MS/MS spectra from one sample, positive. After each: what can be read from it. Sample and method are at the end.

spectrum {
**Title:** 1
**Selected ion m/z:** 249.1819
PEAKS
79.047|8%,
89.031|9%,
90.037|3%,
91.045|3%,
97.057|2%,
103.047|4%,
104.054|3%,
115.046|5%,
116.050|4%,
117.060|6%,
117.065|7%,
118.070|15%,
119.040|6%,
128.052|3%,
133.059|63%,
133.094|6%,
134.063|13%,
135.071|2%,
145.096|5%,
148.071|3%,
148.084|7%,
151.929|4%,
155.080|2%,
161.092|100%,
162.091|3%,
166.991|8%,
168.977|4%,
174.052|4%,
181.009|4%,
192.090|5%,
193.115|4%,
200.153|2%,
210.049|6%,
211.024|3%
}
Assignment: Formula candidates: C11H25N2O4+ 0.09. RT 11.7 min. Collision energy 15.

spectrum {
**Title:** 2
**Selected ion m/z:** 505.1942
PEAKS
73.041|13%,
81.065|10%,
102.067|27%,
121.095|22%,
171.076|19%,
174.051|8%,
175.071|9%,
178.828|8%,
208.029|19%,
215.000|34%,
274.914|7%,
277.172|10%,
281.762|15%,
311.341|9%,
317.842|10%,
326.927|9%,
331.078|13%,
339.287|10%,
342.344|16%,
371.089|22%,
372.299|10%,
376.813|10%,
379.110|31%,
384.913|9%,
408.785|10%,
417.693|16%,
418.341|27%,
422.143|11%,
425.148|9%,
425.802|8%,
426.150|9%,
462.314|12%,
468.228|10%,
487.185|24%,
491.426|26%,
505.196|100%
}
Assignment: Neutral losses: H2O to 487.185. RT 12.1 min. Collision energy 15.

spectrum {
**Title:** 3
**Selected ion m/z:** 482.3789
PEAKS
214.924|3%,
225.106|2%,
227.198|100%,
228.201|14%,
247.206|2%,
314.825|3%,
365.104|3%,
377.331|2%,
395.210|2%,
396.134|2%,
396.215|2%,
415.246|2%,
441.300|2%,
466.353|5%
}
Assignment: Formula candidates: C28H52NO5+ 0.18. RT 12.5 min. Collision energy 15.

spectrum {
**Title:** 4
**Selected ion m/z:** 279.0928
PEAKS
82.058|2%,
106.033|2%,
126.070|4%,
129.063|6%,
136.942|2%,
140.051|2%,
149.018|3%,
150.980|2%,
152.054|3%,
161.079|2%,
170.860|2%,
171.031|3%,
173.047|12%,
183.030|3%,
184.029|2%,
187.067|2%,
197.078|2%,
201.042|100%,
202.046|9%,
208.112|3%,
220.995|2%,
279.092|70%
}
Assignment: [M+H]+ of C18H15OP; best candidate, uncertain: Triphenylphosphine oxide, O=P(c1ccccc1)(c1ccccc1)c1ccccc1. Some main peaks are unassigned, so the spectrum may be mixed. RT 13.1 min. Collision energy 15.

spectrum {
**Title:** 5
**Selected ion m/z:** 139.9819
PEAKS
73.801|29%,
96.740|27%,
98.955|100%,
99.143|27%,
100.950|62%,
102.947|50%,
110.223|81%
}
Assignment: Reads as inorganic or metal-containing ion. A better scan would help confirm this. Confidence 0.78. RT 12.8 min. Collision energy 15.

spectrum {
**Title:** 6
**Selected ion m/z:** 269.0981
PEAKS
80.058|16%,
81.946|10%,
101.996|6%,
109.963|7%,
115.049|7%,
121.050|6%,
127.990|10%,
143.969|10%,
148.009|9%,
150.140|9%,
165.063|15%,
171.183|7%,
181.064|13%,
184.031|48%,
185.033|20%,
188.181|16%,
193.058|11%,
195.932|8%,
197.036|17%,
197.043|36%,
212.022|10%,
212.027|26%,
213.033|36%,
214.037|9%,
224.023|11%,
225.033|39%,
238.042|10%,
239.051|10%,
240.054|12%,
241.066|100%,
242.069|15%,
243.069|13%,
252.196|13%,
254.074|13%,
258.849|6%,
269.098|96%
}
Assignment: [M+H]+ of C17H16OS; best candidate, uncertain: 2,4-Diethyl-thioxanthen-9-one, CCc1cc(CC)c2sc3ccccc3c(=O)c2c1. RT 14.3 min. Collision energy 15.

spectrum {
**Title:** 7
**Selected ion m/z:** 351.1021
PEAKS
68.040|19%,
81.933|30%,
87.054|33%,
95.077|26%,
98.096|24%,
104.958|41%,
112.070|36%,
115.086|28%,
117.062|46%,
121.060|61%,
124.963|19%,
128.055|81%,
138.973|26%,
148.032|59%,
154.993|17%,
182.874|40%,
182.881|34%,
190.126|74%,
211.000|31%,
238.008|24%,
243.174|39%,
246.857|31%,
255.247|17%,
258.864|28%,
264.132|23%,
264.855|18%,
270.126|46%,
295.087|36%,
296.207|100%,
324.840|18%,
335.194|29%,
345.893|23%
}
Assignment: No annotation. RT 12.0 min. Collision energy 15.

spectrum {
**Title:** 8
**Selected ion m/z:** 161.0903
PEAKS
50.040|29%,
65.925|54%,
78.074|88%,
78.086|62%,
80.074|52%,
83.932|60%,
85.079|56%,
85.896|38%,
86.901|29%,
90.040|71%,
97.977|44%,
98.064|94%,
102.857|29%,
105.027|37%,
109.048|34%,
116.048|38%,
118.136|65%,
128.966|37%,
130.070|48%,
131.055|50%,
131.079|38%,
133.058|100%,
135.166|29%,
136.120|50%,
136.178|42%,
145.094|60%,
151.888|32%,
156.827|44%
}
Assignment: Best ion formula, uncertain: C6H13N2O3+. A better scan would help confirm this. Some main peaks are unassigned, so the spectrum may be mixed. RT 11.7 min. Collision energy 15.

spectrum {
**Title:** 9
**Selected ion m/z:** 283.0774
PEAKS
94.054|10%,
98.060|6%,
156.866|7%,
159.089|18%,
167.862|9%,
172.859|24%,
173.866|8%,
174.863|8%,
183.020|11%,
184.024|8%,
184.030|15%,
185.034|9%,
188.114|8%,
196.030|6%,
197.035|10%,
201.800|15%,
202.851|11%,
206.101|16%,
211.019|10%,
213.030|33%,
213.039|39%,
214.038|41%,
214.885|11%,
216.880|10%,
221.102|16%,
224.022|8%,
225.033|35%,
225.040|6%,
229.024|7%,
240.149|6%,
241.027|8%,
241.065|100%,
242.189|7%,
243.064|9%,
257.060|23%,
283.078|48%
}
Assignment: Neutral losses: C2H2O to 241.065. RT 11.8 min. Collision energy 15.

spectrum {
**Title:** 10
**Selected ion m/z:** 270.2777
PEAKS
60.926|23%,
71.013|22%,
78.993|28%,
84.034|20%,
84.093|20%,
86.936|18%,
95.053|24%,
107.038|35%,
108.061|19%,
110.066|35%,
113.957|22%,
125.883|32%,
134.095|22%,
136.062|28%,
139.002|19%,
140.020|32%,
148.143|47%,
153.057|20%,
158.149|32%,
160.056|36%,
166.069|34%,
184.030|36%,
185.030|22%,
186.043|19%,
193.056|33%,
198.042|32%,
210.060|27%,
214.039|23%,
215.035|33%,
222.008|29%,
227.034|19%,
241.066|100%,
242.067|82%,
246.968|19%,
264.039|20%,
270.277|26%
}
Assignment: Unassigned. RT 13.7 min. Collision energy 15.

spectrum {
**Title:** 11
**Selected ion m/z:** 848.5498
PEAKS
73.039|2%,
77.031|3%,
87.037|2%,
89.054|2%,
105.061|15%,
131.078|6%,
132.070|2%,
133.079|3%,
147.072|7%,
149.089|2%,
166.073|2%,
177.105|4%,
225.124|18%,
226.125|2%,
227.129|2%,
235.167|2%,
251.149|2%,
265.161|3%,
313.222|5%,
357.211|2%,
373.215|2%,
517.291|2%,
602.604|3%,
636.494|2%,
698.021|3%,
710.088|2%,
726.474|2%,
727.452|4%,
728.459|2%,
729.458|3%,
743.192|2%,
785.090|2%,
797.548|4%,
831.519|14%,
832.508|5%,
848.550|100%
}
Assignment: Neutral losses: NH3 to 831.519. RT 11.9 min. Collision energy 15.

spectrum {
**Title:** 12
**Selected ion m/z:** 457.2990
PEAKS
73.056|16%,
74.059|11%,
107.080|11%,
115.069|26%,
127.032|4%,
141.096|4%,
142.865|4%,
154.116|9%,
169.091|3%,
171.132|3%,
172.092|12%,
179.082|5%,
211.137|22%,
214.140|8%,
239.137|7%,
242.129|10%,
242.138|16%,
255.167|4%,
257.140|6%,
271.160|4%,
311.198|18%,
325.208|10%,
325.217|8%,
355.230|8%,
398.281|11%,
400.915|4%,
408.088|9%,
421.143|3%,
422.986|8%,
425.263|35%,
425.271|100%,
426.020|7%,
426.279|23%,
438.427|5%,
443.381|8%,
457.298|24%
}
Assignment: Neutral losses: CH4O to 425.271. RT 11.8 min. Collision energy 15.

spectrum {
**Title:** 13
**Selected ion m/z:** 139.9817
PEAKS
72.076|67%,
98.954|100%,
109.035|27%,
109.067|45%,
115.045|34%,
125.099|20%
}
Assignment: Reads as inorganic or metal-containing ion. A better scan would help confirm this. Confidence 0.77. RT 13.6 min. Collision energy 15.

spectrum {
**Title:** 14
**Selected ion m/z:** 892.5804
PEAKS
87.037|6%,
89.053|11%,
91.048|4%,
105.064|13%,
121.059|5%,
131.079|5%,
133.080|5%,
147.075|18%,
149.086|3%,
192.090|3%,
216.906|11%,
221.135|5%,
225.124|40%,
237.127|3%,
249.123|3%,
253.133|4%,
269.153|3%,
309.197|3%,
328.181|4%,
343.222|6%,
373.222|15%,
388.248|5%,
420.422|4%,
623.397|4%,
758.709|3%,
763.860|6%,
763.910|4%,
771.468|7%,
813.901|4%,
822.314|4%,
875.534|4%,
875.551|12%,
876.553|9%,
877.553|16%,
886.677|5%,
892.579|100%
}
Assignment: Neutral losses: NH3 to 875.551. RT 11.9 min. Collision energy 15.

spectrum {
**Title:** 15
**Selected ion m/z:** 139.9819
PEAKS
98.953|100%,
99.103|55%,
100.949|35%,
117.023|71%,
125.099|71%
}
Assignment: Reads as inorganic or metal-containing ion. A better scan would help confirm this. Confidence 0.77. RT 12.5 min. Collision energy 15.

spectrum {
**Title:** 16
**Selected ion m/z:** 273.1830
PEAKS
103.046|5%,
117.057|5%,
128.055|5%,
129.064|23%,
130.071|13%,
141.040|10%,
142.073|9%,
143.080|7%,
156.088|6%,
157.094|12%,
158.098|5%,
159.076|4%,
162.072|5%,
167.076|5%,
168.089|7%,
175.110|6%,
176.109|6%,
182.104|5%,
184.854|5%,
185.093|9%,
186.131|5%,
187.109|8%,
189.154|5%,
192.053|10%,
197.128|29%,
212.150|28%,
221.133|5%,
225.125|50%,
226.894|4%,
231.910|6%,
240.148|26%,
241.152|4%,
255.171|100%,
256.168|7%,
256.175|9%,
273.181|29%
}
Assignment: Likely Galaxolidone, CC1COC(=O)c2cc3c(cc21)C(C)(C)C(C)C3(C)C or a close isomer (C18H24O2, [M+H]+). Class: Benzopyrans. Confidence 0.74. RT 12.2 min. Collision energy 15.
Peak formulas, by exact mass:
- 273.181 C18H25O2+ (precursor)
- 255.171 C18H23O+
- 225.125 C16H17O+
- 221.133 C17H17+
- 185.093 C13H13O+
- 175.110 C12H15O+
Structure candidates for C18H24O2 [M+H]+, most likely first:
- Galaxolidone, CC1COC(=O)c2cc3c(cc21)C(C)(C)C(C)C3(C)C: 43%
- something else: 57%

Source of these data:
MS platform: Waters SYNAPT G2-S
